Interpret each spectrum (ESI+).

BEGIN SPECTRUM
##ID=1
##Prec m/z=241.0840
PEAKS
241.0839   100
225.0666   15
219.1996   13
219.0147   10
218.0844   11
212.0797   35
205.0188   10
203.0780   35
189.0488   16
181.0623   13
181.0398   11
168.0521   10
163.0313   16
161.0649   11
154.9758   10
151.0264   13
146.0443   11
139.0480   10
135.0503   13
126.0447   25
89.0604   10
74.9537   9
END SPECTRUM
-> Best ion formula, uncertain: C13H14NaO3+. Another ion of the same compound would help confirm this. Some main peaks are unassigned, so the spectrum may be mixed. RT 55 s.

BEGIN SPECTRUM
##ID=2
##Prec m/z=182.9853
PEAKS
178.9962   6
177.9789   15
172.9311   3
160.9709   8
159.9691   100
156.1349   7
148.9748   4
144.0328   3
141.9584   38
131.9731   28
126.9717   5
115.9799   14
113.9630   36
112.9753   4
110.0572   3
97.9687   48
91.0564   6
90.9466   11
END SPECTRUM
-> Likely inorganic or metal-containing ion. Estimated probability 0.80. RT 38 s.

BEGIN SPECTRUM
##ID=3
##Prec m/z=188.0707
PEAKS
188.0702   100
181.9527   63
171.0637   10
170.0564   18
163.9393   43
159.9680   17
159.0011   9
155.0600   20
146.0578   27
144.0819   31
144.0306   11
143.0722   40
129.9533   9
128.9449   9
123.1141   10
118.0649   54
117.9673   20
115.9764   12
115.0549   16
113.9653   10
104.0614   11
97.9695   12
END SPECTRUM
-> The ion is C11H10NO2+. RT 40 s.

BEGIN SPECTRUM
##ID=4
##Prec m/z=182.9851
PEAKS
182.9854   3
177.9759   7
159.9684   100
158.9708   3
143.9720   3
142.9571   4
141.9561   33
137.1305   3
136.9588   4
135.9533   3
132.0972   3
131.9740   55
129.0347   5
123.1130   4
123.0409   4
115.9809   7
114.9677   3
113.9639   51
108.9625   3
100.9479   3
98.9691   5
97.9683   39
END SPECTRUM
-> Likely inorganic or metal-containing ion. Estimated probability 0.80. RT 45 s.

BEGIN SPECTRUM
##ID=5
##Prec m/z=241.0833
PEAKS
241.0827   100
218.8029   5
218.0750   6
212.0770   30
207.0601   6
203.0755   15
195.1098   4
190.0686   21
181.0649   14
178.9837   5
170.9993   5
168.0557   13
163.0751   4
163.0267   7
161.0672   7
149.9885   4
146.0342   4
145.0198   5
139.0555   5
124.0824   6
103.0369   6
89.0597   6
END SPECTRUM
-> Best ion formula, uncertain: C13H14NaO3+. Another ion of the same compound would help confirm this. RT 56 s.

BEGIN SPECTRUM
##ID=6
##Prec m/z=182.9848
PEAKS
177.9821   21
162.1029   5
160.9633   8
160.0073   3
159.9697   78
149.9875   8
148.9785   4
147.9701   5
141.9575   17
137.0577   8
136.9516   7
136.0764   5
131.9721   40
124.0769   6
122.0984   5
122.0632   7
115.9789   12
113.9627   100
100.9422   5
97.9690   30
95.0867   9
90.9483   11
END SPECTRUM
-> Likely inorganic or metal-containing ion. Estimated probability 0.80. RT 47 s.

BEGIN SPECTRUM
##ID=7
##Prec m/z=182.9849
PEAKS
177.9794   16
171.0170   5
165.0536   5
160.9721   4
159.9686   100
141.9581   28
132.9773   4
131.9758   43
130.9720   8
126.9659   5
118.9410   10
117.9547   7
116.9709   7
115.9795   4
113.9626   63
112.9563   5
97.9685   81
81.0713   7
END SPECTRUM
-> Likely inorganic or metal-containing ion. Estimated probability 0.80. RT 48 s.

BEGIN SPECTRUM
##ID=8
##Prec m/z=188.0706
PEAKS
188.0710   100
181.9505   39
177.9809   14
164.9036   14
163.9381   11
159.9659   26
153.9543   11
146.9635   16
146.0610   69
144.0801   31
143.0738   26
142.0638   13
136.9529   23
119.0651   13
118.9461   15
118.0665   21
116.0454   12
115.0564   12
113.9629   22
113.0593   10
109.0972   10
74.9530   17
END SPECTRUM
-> The ion is C11H10NO2+. RT 39 s.

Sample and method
Organism: Homo sapiens
MS platform: maXis
This injection: material: feces (swab extract); extract: 90% ethanol; method: RP C18 LC-MS/MS positive, maXis qTOF
Data set: AMG 500 antibiotics 09222016
Tags: Fecal, American Gut, antibiotic
